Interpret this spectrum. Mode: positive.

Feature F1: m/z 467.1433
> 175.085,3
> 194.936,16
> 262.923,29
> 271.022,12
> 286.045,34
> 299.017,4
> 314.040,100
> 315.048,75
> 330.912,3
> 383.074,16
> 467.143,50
Formula candidates: C22H24N2NaO8+, score 0.48; C22H22F3N2O6+, score 0.12. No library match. Retention 5.2 min.

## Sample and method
Sample origin: Mus musculus
Mass spectrometer: Q Exactive
Preparation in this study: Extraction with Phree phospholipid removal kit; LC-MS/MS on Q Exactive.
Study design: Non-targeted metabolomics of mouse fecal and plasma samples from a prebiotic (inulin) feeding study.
Extract: Phree phospholipid removal kit
Treatment: inulin prebiotic
Material: plasma
Project: Plasma and Fecal Samples
